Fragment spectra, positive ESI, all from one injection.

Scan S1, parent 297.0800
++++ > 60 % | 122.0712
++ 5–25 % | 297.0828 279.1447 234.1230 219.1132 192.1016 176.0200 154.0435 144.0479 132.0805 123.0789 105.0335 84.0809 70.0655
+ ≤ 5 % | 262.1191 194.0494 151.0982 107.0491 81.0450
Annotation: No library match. No confident formula. Small ions: 132.0805 C9H10N+, 84.0809 C5H10N+, 70.0655 C4H8N+. Elutes at 0.8 min.

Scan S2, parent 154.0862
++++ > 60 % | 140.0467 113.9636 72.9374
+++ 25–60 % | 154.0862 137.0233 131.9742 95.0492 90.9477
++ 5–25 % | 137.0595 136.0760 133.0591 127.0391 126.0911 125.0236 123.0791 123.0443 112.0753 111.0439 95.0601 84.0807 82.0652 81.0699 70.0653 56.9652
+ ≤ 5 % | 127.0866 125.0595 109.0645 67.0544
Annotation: Composition C8H12NO2+; not identified further. Possibly formed in the source. Some main peaks are unassigned, so the spectrum may be mixed. Elutes at 0.9 min.

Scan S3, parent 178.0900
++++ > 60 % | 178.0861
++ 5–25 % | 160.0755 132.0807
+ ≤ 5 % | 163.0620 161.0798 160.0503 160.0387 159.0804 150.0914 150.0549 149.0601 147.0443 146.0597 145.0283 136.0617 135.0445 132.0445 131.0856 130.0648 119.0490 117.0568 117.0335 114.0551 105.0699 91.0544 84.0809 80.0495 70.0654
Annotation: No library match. No confident formula. Small ions: 84.0809 C5H10N+, 70.0654 C4H8N+. Elutes at 0.5 min.

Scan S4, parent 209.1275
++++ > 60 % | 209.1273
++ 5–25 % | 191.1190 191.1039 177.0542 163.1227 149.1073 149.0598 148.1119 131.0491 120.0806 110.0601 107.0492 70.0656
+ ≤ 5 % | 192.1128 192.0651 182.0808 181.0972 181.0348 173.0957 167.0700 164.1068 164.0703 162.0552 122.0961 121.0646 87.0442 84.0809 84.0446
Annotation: Ion formula probably C11H17N2O2+. Elutes at 0.7 min.
Annotated peaks: 70.0656 C4H8N+; 84.0446 C4H6NO+; 84.0809 C5H10N+; 87.0442 C4H7O2+; 107.0492 C7H7O+; 110.0601 C6H8NO+ loss of C5H9NO; 120.0806 C8H10N+ loss of C3H7NO2; 121.0646 C8H9O+ loss of C3H8N2O; 122.0961 C8H12N+ loss of C3H5NO2; 131.0491 C9H7O+ loss of C2H10N2O; 148.1119 C10H14N+ loss of CH3NO2; 149.0598 C9H9O2+ loss of C2H8N2; 149.1073 C9H13N2+ loss of C2H4O2; 163.1227 C10H15N2+ loss of CH2O2; 164.0703 C9H10NO2+ loss of C2H7N; 164.1068 C10H14NO+ loss of CH3NO; 181.0972 C9H13N2O2+ loss of C2H4; 209.1273 C11H17N2O2+ precursor

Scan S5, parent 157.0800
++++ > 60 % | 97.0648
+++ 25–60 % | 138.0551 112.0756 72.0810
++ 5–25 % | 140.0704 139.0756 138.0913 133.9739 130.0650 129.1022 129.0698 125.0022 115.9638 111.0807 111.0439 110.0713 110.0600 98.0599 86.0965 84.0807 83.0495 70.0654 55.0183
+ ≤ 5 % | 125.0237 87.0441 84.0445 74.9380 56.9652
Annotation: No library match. No confident formula. Small ions: 84.0807 C5H10N+, 72.0810 C4H10N+, 70.0654 C4H8N+. Elutes at 0.8 min.

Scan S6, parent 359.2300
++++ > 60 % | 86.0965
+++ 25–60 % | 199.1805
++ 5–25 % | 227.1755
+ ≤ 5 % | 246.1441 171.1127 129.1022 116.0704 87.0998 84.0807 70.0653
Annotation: Tentatively Ile-Leu-Asn, CCC(C)C(N)C(=O)NC(CC(C)C)C(=O)NC(CC(N)=O)C(=O)O or a related isomer (C16H30N4O5, [M+H]+). Class: Polypeptides. Elutes at 0.9 min.
Possible structures for C16H30N4O5 [M+H]+ (probability): Ile-Leu-Asn, CCC(C)C(N)C(=O)NC(CC(C)C)C(=O)NC(CC(N)=O)C(=O)O 0.11; Leu-Leu-Asn, CC(C)CC(N)C(=O)NC(CC(C)C)C(=O)NC(CC(N)=O)C(=O)O 0.06; Leu-Ile-Asn, CCC(C)C(NC(=O)C(N)CC(C)C)C(=O)NC(CC(N)=O)C(=O)O 0.05; Ile-Ile-Asn, CCC(C)C(N)C(=O)NC(C(=O)NC(CC(N)=O)C(=O)O)C(C)CC 0.05; not listed 0.73
Annotated peaks: 84.0807 C5H10N+; 86.0965 C5H12N+; 199.1805 C11H23N2O+; 227.1755 C12H23N2O2+

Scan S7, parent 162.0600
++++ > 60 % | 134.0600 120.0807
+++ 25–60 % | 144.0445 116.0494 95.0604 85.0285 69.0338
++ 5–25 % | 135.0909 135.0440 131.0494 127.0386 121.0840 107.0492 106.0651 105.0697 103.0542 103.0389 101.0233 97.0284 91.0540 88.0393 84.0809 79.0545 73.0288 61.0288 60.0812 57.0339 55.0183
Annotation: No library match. No confident formula. Small ions: 88.0393 C3H6NO2+, 85.0285 C4H5O2+, 84.0809 C5H10N+, 73.0288 C3H5O2+, 69.0338 C4H5O+, 61.0288 C2H5O2+, 60.0812 C3H10N+, 57.0339 C3H5O+, 55.0183 C3H3O+. Elutes at 0.5 min.

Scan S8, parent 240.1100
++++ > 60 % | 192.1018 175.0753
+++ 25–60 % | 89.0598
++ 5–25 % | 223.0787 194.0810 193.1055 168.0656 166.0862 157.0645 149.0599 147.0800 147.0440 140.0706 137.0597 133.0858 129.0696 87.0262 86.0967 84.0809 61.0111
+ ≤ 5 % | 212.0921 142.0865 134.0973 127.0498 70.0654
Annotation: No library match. Candidate ion formulas, none certain: C7H19N3O4P+, score 0.10. Small ions: 168.0656 C8H10NO3+, 133.0858 C6H13O3+, 129.0696 C10H9+, 89.0598 C4H9O2+, 86.0967 C5H12N+, 84.0809 C5H10N+. Elutes at 0.8 min.

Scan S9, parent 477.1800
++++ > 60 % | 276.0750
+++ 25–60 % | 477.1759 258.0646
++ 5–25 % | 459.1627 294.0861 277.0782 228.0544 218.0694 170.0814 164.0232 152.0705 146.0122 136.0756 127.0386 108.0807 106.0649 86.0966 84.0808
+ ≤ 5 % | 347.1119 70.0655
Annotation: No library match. No confident formula. Small ions: 170.0814 C8H12NO3+, 152.0705 C8H10NO2+, 136.0756 C8H10NO+, 108.0807 C7H10N+, 106.0649 C7H8N+, 86.0966 C5H12N+, 84.0808 C5H10N+. Elutes at 0.6 min.

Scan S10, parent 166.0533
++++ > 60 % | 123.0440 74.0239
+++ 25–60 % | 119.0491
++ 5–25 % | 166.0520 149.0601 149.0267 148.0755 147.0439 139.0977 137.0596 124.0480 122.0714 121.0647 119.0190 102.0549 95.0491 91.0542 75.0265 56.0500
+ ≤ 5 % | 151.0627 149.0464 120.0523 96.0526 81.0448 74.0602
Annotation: [M+H]+ of C5H11NO3S, probably Methionine sulfoxide, C[S+]([O-])CCC(N)C(=O)O. Elutes at 0.3 min.

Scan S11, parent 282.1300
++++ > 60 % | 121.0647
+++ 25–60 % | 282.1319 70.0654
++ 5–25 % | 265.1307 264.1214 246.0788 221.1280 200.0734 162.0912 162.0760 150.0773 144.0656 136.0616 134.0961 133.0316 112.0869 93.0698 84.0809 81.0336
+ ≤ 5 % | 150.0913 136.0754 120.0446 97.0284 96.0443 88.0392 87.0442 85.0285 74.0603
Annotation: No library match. No confident formula. Small ions: 150.0773 C6H8N5+, 144.0656 C6H10NO3+, 136.0616 C5H6N5+, 112.0869 C5H10N3+, 93.0698 C7H9+, 84.0809 C5H10N+, 81.0336 C5H5O+, 70.0654 C4H8N+. Elutes at 0.4 min.

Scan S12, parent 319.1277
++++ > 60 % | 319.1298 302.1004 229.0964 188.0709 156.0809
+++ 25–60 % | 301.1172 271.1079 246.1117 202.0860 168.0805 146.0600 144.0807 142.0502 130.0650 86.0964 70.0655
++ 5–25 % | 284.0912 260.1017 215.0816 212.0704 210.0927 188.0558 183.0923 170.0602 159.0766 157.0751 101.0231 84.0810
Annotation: Likely formula C16H18N2O5 ([M+H]+, ion C16H19N2O5+). Elutes at 0.9 min.
Annotated peaks: 70.0655 C4H8N+; 84.0810 C5H10N+; 86.0964 C5H12N+; 101.0231 C4H5O3+; 130.0650 C9H8N+; 142.0502 C6H8NO3+; 144.0807 C10H10N+; 146.0600 C9H8NO+; 156.0809 C11H10N+; 157.0751 C10H9N2+; 159.0766 C6H11N2O3+; 168.0805 C12H10N+; 170.0602 C11H8NO+; 183.0923 C12H11N2+; 188.0558 C7H10NO5+; 188.0709 C11H10NO2+; 202.0860 C12H12NO2+; 212.0704 C13H10NO2+; 215.0816 C12H11N2O2+; 229.0964 C13H13N2O2+ loss of C3H6O3; 246.1117 C14H16NO3+ loss of C2H3NO2; 271.1079 C15H15N2O3+ loss of CH4O2; 284.0912 C16H14NO4+ loss of H2O + NH3; 301.1172 C16H17N2O4+ loss of H2O; 319.1298 C16H19N2O5+ precursor

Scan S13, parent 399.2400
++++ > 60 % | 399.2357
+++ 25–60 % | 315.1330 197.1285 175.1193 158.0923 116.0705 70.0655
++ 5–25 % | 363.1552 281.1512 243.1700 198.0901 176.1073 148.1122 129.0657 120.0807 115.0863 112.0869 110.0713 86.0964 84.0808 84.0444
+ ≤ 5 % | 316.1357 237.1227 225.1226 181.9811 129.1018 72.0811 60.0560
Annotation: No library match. No confident formula. Small ions: 158.0923 C6H12N3O2+, 148.1122 C10H14N+, 129.0657 C5H9N2O2+, 120.0807 C8H10N+, 116.0705 C5H10NO2+, 115.0863 C5H11N2O+, 112.0869 C5H10N3+, 110.0713 C5H8N3+, 86.0964 C5H12N+, 84.0808 C5H10N+, 84.0444 C4H6NO+, 72.0811 C4H10N+, 70.0655 C4H8N+. Elutes at 0.7 min.

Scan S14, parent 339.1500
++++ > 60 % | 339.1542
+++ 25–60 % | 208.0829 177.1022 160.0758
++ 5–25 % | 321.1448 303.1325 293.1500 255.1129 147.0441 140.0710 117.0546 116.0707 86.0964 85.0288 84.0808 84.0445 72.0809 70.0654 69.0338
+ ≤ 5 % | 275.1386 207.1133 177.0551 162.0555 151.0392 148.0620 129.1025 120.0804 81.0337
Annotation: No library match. No confident formula. Small ions: 140.0710 C7H10NO2+, 129.1025 C6H13N2O+, 120.0804 C8H10N+, 117.0546 C5H9O3+, 116.0707 C5H10NO2+, 86.0964 C5H12N+, 85.0288 C4H5O2+, 84.0808 C5H10N+, 84.0445 C4H6NO+, 81.0337 C5H5O+, 72.0809 C4H10N+, 70.0654 C4H8N+, 69.0338 C4H5O+. Elutes at 0.6 min.

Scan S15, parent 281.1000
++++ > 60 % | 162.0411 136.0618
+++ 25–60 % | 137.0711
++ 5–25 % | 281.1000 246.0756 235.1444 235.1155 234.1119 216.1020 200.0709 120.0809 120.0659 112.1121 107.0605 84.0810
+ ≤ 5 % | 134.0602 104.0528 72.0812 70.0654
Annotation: [M+H]+ of C10H12N6O4; best candidate, uncertain: 3-hydroxy-2-(7H-purin-6-ylcarbamoylamino)butanoic acid, CC(O)C(NC(=O)Nc1ncnc2nc[nH]c12)C(=O)O. Elutes at 0.8 min.
Possible structures for C10H12N6O4 [M+H]+ (probability): 3-hydroxy-2-(7H-purin-6-ylcarbamoylamino)butanoic acid, CC(O)C(NC(=O)Nc1ncnc2nc[nH]c12)C(=O)O 0.70; not listed 0.30
Annotated peaks: 70.0654 C4H8N+; 72.0812 C4H10N+; 84.0810 C5H10N+; 107.0605 C6H7N2+; 120.0659 C4H10NO3+; 136.0618 C5H6N5+; 137.0711 C7H9N2O+; 162.0411 C6H4N5O+; 281.1000 C10H13N6O4+ precursor

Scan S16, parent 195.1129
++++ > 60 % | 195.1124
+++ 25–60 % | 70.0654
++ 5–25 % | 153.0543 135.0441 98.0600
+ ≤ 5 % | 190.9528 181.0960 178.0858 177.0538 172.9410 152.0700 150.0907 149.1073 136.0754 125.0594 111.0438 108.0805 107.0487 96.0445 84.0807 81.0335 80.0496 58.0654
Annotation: Tentatively O=C1C2CCCN2C(=O)C2CCCN12 or a related isomer (C10H14N2O2, [M+H]+). Elutes at 0.7 min.
Possible structures for C10H14N2O2 [M+H]+ (probability): O=C1C2CCCN2C(=O)C2CCCN12 0.67; 3,7-diazatricyclo[4.2.2.22,5]dodecane-4,8-dione, O=C1NC2CCC1C1CCC2C(=O)N1 0.05; not listed 0.28
Annotated peaks: 58.0654 C3H8N+; 70.0654 C4H8N+; 80.0496 C5H6N+; 98.0600 C5H8NO+ loss of C5H7NO; 107.0487 C7H7O+ loss of C3H8N2O; 108.0805 C7H10N+ loss of C3H5NO2; 125.0594 C7H9O2+ loss of C3H6N2; 135.0441 C8H7O2+ loss of C2H8N2; 136.0754 C8H10NO+ loss of C2H5NO; 149.1073 C9H13N2+ loss of CH2O2; 150.0907 C9H12NO+ loss of CH3NO; 178.0858 C10H12NO2+ loss of NH3; 195.1124 C10H15N2O2+ precursor

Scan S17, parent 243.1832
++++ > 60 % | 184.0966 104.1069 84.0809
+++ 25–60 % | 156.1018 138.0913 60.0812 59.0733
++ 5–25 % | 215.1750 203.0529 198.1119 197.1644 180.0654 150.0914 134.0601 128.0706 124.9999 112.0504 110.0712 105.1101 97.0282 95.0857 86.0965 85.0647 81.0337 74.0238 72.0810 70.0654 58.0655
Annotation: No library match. No confident formula. Small ions: 156.1018 C8H14NO2+, 138.0913 C8H12NO+, 128.0706 C6H10NO2+, 112.0504 C4H6N3O+, 110.0712 C5H8N3+, 104.1069 C5H14NO+, 95.0857 C7H11+, 86.0965 C5H12N+, 84.0809 C5H10N+, 74.0238 C2H4NO2+, 72.0810 C4H10N+, 70.0654 C4H8N+, 60.0812 C3H10N+, 58.0655 C3H8N+. Elutes at 0.3 min.

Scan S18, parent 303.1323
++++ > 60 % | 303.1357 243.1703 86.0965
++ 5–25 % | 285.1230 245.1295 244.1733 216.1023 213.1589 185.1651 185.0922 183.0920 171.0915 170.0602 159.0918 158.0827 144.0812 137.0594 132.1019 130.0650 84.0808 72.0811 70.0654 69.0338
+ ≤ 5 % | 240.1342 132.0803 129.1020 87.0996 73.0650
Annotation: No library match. No confident formula. Precursor loses C5H8O4 to 171.0915. Small ions: 171.0915 C11H11N2+, 159.0918 C10H11N2+, 144.0812 C10H10N+, 132.1019 C6H14NO2+, 130.0650 C9H8N+, 86.0965 C5H12N+, 84.0808 C5H10N+, 72.0811 C4H10N+, 70.0654 C4H8N+, 69.0338 C4H5O+. Elutes at 0.8 min.

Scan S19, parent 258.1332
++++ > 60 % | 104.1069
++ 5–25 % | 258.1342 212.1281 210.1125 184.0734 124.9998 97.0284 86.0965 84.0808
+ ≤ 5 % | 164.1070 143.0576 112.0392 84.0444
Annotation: Ion formula probably C12H20NO5+. This scan alone may not settle the call. Elutes at 0.5 min.
Annotated peaks: 84.0444 C4H6NO+; 84.0808 C5H10N+; 86.0965 C5H12N+; 97.0284 C5H5O2+; 104.1069 C5H14NO+; 164.1070 C10H14NO+ loss of C2H6O4; 210.1125 C11H16NO3+ loss of CH4O2; 212.1281 C11H18NO3+ loss of CH2O2; 258.1342 C12H20NO5+ precursor

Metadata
Source given for the study: C57BL/6N
Instrument: Q Exactive
This injection: latitude and longitude as deposited: 42.06 N, 87.67 W; method: C18 reverse phase, positive mode, Q Exactive; time: pre sleep deprivation; material: control food; extract: methanol-water (1:1)
Dataset: ONR Primary - Stool
Accession: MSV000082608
